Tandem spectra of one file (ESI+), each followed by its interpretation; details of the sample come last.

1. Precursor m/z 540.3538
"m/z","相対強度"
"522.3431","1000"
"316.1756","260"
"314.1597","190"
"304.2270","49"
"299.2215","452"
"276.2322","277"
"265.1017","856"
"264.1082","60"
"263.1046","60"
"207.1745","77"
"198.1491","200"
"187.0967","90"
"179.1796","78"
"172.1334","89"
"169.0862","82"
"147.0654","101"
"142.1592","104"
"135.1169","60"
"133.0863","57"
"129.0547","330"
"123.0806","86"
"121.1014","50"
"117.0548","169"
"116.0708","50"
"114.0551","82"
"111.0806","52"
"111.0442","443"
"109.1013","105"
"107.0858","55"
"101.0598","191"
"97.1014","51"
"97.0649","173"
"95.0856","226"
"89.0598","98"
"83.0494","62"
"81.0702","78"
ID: Tentatively Methyl tumonoate B, CCCCCCCC=C(C)C(O)C(C)C(=O)N1CCCC1C(=O)OC(C(=O)OC(C)C(=O)OC)C(C)CC or a related isomer (C29H49NO8, [M+H]+). It comes off at 11.0 min.
Fragment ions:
  81.0702 C6H9+
  83.0494 C5H7O+
  95.0856 C7H11+
  97.0649 C6H9O+
  97.1014 C7H13+
  101.0598 C5H9O2+
  107.0858 C8H11+
  109.1013 C8H13+
  111.0442 C6H7O2+
  111.0806 C7H11O+
  114.0551 C5H8NO2+
  116.0708 C5H10NO2+
  117.0548 C5H9O3+
  121.1014 C9H13+
  123.0806 C8H11O+
  129.0547 C6H9O3+
  135.1169 C10H15+
  142.1592 C9H20N+
  147.0654 C6H11O4+
  169.0862 C9H13O3+
  172.1334 C9H18NO2+
  179.1796 C13H23+
  187.0967 C9H15O4+
  198.1491 C11H20NO2+
  207.1745 C14H23O+
  264.1082 C10H18NO7+
  265.1017 C21H13+
  276.2322 C18H30NO+
  299.2215 C17H31O4+
  304.2270 C19H30NO2+
  314.1597 C15H24NO6+
  316.1756 C15H26NO6+
  522.3431 C29H48NO7+ (loss of H2O)
Possible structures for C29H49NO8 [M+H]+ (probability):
  Methyl tumonoate B, CCCCCCCC=C(C)C(O)C(C)C(=O)N1CCCC1C(=O)OC(C(=O)OC(C)C(=O)OC)C(C)CC: 11%
  something else: 89%

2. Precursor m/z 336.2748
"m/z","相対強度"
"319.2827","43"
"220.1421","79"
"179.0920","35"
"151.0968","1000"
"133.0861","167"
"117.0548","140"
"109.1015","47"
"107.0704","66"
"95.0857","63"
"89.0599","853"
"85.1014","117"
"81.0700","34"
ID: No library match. Ranked ion formulas (unconfirmed): C17H38NO5+ (86% of fragment height). If C17H38NO5+: assigned ions: 151.0968 C6H15O4+, 117.0548 C5H9O3+, 109.1015 C8H13+, 107.0704 C4H11O3+, 95.0857 C7H11+, 85.1014 C6H13+. It comes off at 10.8 min.

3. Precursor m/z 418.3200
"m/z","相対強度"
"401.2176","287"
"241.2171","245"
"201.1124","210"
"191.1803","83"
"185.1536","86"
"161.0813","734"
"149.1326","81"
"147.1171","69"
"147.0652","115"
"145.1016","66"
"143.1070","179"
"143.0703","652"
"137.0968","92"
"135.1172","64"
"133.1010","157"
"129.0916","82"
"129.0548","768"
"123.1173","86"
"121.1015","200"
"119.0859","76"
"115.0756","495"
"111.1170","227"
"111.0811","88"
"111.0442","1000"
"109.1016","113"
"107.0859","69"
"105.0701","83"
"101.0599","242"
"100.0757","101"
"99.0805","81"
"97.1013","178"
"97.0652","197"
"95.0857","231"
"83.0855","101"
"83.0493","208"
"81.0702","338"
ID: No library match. No confident formula. By mass alone: 161.0813 C7H13O4+, 149.1326 C11H17+, 147.1171 C11H15+, 145.1016 C11H13+, 143.1070 C8H15O2+, 143.0703 C7H11O3+, 137.0968 C9H13O+, 135.1172 C10H15+, 133.1010 C10H13+, 129.0916 C7H13O2+, 129.0548 C6H9O3+, 123.1173 C9H15+, 121.1015 C9H13+, 119.0859 C9H11+, 115.0756 C6H11O2+, 111.1170 C8H15+, 111.0811 C7H11O+, 111.0442 C6H7O2+, 109.1016 C8H13+, 107.0859 C8H11+, 105.0701 C8H9+, 101.0599 C5H9O2+, 100.0757 C5H10NO+, 99.0805 C6H11O+, 97.1013 C7H13+, 97.0652 C6H9O+, 95.0857 C7H11+, 83.0855 C6H11+, 83.0493 C5H7O+, 81.0702 C6H9+. It comes off at 11.1 min.

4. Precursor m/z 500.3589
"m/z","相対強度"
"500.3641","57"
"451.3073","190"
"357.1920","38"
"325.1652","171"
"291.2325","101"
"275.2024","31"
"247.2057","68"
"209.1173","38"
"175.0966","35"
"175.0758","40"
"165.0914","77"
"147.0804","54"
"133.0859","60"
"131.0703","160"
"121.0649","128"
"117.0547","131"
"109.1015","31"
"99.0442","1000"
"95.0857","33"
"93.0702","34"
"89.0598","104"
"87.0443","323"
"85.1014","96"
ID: Tentatively CCCCCCCCCc1ccc(OCCOCCOCCOCCOCCC(=O)OC)cc1 or a related isomer (C27H46O7, [M+NH4]+). It comes off at 11.0 min.
Fragment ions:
  85.1014 C6H13+
  87.0443 C4H7O2+
  99.0442 C5H7O2+
  117.0547 C5H9O3+
  121.0649 C8H9O+
  131.0703 C6H11O3+
  147.0804 C10H11O+
  165.0914 C10H13O2+
  175.0758 C11H11O2+
  247.2057 C17H27O+
  291.2325 C19H31O2+
  451.3073 C26H43O6+ (loss of CH7NO)
  500.3641 C27H50NO7+ precursor
Possible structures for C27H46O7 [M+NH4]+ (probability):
  CCCCCCCCCc1ccc(OCCOCCOCCOCCOCCC(=O)OC)cc1: 10%
  something else: 90%

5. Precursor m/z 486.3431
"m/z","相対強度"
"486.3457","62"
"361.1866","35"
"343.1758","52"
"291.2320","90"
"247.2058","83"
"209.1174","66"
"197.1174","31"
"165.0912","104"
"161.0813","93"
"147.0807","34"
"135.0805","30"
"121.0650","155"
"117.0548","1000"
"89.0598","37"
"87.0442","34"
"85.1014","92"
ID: Tentatively CCCCCCCCCc1ccc(OCCOCCOCCOCCOCC(=O)OC)cc1 or a related isomer (C26H44O7, [M+NH4]+). It comes off at 11.0 min.
Fragment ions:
  85.1014 C6H13+
  117.0548 C5H9O3+
  121.0650 C8H9O+
  161.0813 C7H13O4+
  165.0912 C10H13O2+
  209.1174 C12H17O3+
  247.2058 C17H27O+
  291.2320 C19H31O2+ (loss of C7H17NO5)
  343.1758 C17H27O7+ (loss of C9H21N)
  486.3457 C26H48NO7+ precursor

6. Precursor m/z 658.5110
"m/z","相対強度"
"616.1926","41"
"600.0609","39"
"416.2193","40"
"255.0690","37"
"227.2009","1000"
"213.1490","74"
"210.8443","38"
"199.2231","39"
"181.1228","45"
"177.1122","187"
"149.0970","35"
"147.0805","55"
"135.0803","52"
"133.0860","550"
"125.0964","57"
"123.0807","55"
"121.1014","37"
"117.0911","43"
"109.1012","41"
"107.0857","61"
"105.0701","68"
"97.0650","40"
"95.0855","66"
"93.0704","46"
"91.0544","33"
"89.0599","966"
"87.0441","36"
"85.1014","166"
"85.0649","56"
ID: Tentatively C13-Alcohol-10-ethoxylate, CCCCCCCCCCCCCOCCOCCOCCOCCOCCOCCOCCOCCOCCOCCO or a related isomer (C33H68O11, [M+NH4]+). Likely class: Organooxygen compounds. It comes off at 11.1 min.
Fragment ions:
  85.0649 C5H9O+
  85.1014 C6H13+
  89.0599 C4H9O2+
  93.0704 C7H9+
  95.0855 C7H11+
  97.0650 C6H9O+
  105.0701 C8H9+
  107.0857 C8H11+
  109.1012 C8H13+
  117.0911 C6H13O2+
  123.0807 C8H11O+
  125.0964 C8H13O+
  133.0860 C6H13O3+
  135.0803 C9H11O+
  147.0805 C10H11O+
  177.1122 C8H17O4+
  181.1228 C11H17O2+
  213.1490 C12H21O3+
  227.2009 C14H27O2+
Possible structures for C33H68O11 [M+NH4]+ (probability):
  C13-Alcohol-10-ethoxylate, CCCCCCCCCCCCCOCCOCCOCCOCCOCCOCCOCCOCCOCCOCCO: 43%
  CC(C)CCCCCCCCCCOCCOCCOCCOCCOCCOCCOCCOCCOCCOCCO: 5%
  something else: 52%

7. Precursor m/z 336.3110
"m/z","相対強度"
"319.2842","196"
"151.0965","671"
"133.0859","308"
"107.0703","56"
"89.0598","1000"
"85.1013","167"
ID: [M+NH4]+ of C18H38O4; probably Triethylene Glycol Monododecyl Ether, CCCCCCCCCCCCOCCOCCOCCO or a near isomer. Likely class: Organooxygen compounds. It comes off at 10.9 min.
Fragment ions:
  85.1013 C6H13+
  107.0703 C4H11O3+
  151.0965 C6H15O4+ (loss of C12H27N)
  319.2842 C18H39O4+ (loss of NH3)
Possible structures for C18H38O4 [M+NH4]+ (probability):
  Triethylene Glycol Monododecyl Ether, CCCCCCCCCCCCOCCOCCOCCO: 72%
  2-[2-[2-(10-methylundecoxy)ethoxy]ethoxy]ethanol, CC(C)CCCCCCCCCOCCOCCOCCO: 6%
  2-[2-[2-(3-methylundecoxy)ethoxy]ethoxy]ethanol, CCCCCCCCC(C)CCOCCOCCOCCO: 5%
  2-[2-[2-(9-methylundecoxy)ethoxy]ethoxy]ethanol, CCC(C)CCCCCCCCOCCOCCOCCO: 4%
  2-[2-[2-(5-methylundecoxy)ethoxy]ethoxy]ethanol, CCCCCCC(C)CCCCOCCOCCOCCO: 3%
  something else: 10%

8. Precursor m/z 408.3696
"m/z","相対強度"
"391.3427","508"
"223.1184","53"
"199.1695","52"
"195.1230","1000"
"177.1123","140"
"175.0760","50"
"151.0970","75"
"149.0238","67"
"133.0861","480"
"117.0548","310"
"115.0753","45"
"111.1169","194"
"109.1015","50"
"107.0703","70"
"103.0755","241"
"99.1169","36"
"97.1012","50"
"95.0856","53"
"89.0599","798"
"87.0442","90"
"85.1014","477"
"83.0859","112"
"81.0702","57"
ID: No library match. No confident formula. Neutral losses: NH3 to 391.3427. By mass alone: 151.0970 C6H15O4+, 133.0861 C6H13O3+, 117.0548 C5H9O3+, 111.1169 C8H15+, 109.1015 C8H13+, 107.0703 C4H11O3+, 103.0755 C5H11O2+, 95.0856 C7H11+, 89.0599 C4H9O2+, 87.0442 C4H7O2+, 85.1014 C6H13+, 83.0859 C6H11+, 81.0702 C6H9+. Often a marker: 133.0861 (polyethylene glycol unit), 89.0599 (polyethylene glycol unit); isomers are possible. It comes off at 11.0 min.

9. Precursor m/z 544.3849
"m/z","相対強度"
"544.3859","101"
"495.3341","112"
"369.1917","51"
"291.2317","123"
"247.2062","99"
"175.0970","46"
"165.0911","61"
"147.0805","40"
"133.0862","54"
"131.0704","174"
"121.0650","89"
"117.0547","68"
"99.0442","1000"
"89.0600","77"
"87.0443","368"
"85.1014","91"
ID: Tentatively CCCCCCCCCc1ccc(OCCOCCOCCOCCOCCOCCC(=O)OC)cc1 or a related isomer (C29H50O8, [M+NH4]+). Likely class: Phenol ethers. It comes off at 11.0 min.
Fragment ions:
  85.1014 C6H13+
  87.0443 C4H7O2+
  99.0442 C5H7O2+
  117.0547 C5H9O3+
  121.0650 C8H9O+
  131.0704 C6H11O3+
  165.0911 C10H13O2+
  175.0970 C8H15O4+
  247.2062 C17H27O+
  291.2317 C19H31O2+
  495.3341 C28H47O7+ (loss of CH7NO)
  544.3859 C29H54NO8+ precursor
Possible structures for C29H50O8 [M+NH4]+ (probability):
  CCCCCCCCCc1ccc(OCCOCCOCCOCCOCCOCCC(=O)OC)cc1: 16%
  something else: 84%

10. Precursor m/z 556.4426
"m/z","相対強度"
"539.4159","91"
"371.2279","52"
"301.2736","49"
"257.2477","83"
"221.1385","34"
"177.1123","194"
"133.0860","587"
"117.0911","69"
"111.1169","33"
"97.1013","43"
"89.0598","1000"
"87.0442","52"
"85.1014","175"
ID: Tentatively Octaethylene glycol monododecyl ether, CCCCCCCCCCCCOCCOCCOCCOCCOCCOCCOCCOCCO or a related isomer (C28H58O9, [M+NH4]+). Likely class: Organooxygen compounds. It comes off at 10.8 min.
Fragment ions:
  85.1014 C6H13+
  87.0442 C4H7O2+
  89.0598 C4H9O2+
  97.1013 C7H13+
  117.0911 C6H13O2+
  133.0860 C6H13O3+
  177.1123 C8H17O4+
  257.2477 C16H33O2+
  301.2736 C18H37O3+
  371.2279 C16H35O9+ (loss of C12H27N)
  539.4159 C28H59O9+ (loss of NH3)
Possible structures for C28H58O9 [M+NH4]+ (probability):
  Octaethylene glycol monododecyl ether, CCCCCCCCCCCCOCCOCCOCCOCCOCCOCCOCCOCCO: 58%
  something else: 42%

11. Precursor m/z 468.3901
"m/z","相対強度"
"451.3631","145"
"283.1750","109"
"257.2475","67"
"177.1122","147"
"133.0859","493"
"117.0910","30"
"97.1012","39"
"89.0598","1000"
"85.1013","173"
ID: Ion C24H54NO7+, likely [M+NH4]+ of C24H50O7; structure open. Likely class: Organooxygen compounds. It comes off at 10.9 min.
Fragment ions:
  85.1013 C6H13+
  257.2475 C16H33O2+
  283.1750 C12H27O7+ (loss of C12H27N)
  451.3631 C24H51O7+ (loss of NH3)
Possible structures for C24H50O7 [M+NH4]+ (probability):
  Hexaethylene glycol monododecyl ether, CCCCCCCCCCCCOCCOCCOCCOCCOCCOCCO: 38%
  CCCCCCCCCCC(C)OCCOCCOCCOCCOCCOCCO (in silico): 5%
  something else: 57%

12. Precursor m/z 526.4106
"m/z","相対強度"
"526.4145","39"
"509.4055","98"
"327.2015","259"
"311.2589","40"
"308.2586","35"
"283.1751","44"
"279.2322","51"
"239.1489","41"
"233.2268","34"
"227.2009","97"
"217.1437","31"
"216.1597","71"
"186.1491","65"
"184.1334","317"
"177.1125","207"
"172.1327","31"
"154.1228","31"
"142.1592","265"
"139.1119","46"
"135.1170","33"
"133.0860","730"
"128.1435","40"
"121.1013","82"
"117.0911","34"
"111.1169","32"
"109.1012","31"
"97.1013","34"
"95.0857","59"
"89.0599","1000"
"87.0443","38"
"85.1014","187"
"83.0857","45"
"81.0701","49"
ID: Best ion formula, uncertain: C30H56NO6+. It comes off at 10.9 min.
Fragment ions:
  81.0701 C6H9+
  83.0857 C6H11+
  85.1014 C6H13+
  95.0857 C7H11+
  121.1013 C9H13+
  139.1119 C9H15O+
  142.1592 C9H20N+
  184.1334 C10H18NO2+
  186.1491 C10H20NO2+
  216.1597 C11H22NO3+
  227.2009 C14H27O2+
  239.1489 C10H23O6+
  279.2322 C18H31O2+
  526.4145 C30H56NO6+ precursor

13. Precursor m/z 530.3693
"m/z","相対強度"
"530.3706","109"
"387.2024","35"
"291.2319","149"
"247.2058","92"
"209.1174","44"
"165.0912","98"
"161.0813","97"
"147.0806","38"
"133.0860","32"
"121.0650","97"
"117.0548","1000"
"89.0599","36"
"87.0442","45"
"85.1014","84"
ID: Tentatively CCCCCCCCCc1ccc(OCCOCCOCCOCCOCCOCC(=O)OC)cc1 or a related isomer (C28H48O8, [M+NH4]+). It comes off at 10.9 min.
Fragment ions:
  85.1014 C6H13+
  87.0442 C4H7O2+
  117.0548 C5H9O3+
  121.0650 C8H9O+
  161.0813 C7H13O4+
  165.0912 C10H13O2+
  209.1174 C12H17O3+
  247.2058 C17H27O+
  291.2319 C19H31O2+
  530.3706 C28H52NO8+ precursor
Possible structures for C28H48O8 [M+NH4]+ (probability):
  CCCCCCCCCc1ccc(OCCOCCOCCOCCOCCOCC(=O)OC)cc1: 27%
  CCCCCCC(C)(C)c1ccc(OCCOCCOCCOCCOCCOCC(=O)OC)cc1 (in silico): 9%
  something else: 64%

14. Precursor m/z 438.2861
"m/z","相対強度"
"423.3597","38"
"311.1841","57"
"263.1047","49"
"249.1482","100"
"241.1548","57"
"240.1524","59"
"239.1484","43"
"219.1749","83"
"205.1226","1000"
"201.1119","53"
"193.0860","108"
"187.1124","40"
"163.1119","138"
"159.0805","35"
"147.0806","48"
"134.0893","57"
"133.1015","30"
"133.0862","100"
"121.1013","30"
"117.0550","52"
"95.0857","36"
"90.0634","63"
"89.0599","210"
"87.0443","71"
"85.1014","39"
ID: Ion C24H40NO6+, likely [M+NH4]+ of C24H36O6; structure open. This scan alone may not settle the call. It comes off at 11.0 min.
Fragment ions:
  87.0443 C4H7O2+
  117.0550 C5H9O3+
  147.0806 C10H11O+
  163.1119 C11H15O+
  187.1124 C13H15O+
  193.0860 C11H13O3+
  201.1119 C10H17O4+
  205.1226 C13H17O2+
  219.1749 C15H23O+
  239.1484 C10H23O6+ (loss of C14H17N)
  249.1482 C15H21O3+ (loss of C9H19NO3)

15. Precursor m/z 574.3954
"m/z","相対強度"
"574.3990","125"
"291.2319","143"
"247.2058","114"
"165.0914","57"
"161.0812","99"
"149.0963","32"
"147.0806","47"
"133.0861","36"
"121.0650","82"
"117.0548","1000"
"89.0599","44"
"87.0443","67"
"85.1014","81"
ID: Tentatively CCCCCCCCCc1ccc(OCCOCCOCCOCCOCCOCCOCC(=O)OC)cc1 or a related isomer (C30H52O9, [M+NH4]+). Likely class: Phenol ethers. It comes off at 10.9 min.
Fragment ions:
  85.1014 C6H13+
  87.0443 C4H7O2+
  89.0599 C4H9O2+
  117.0548 C5H9O3+
  121.0650 C8H9O+
  147.0806 C10H11O+
  161.0812 C7H13O4+
  165.0914 C10H13O2+
  247.2058 C17H27O+
  291.2319 C19H31O2+
  574.3990 C30H56NO9+ precursor
Possible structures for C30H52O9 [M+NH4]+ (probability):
  CCCCCCCCCc1ccc(OCCOCCOCCOCCOCCOCCOCC(=O)OC)cc1: 41%
  CCCCCCCCCc1ccc(OCCOCCOCCOCCOCCOCCOCCC(=O)O)cc1: 19%
  something else: 40%

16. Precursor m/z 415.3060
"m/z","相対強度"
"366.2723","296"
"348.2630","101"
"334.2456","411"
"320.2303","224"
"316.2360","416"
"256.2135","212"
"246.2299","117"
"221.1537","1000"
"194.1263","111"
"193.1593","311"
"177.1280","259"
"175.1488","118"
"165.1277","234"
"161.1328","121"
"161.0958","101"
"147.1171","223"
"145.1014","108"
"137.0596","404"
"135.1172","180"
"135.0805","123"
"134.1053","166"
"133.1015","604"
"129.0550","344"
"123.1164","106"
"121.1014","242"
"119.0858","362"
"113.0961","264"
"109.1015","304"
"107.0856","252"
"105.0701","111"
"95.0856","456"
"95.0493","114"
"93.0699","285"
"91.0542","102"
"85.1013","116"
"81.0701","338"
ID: Ion C23H43O6+, likely [M+H]+ of C23H42O6; structure open. This scan alone may not settle the call. It comes off at 11.0 min.
Fragment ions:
  81.0701 C6H9+
  85.1013 C6H13+
  91.0542 C7H7+
  93.0699 C7H9+
  95.0493 C6H7O+
  95.0856 C7H11+
  105.0701 C8H9+
  107.0856 C8H11+
  109.1015 C8H13+
  113.0961 C7H13O+
  119.0858 C9H11+
  121.1014 C9H13+
  123.1164 C9H15+
  129.0550 C6H9O3+
  133.1015 C10H13+
  135.0805 C9H11O+
  135.1172 C10H15+
  137.0596 C8H9O2+
  145.1014 C11H13+
  147.1171 C11H15+
  161.0958 C11H13O+
  161.1328 C12H17+
  165.1277 C11H17O+
  175.1488 C13H19+
  177.1280 C12H17O+
  193.1593 C13H21O+
  221.1537 C14H21O2+ (loss of C9H22O4)

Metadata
Source given for the study: environmental samples
Instrument: Q Exactive
Setting: coral reef, Moorea
Extract: solid-phase extraction (PPL)
Material: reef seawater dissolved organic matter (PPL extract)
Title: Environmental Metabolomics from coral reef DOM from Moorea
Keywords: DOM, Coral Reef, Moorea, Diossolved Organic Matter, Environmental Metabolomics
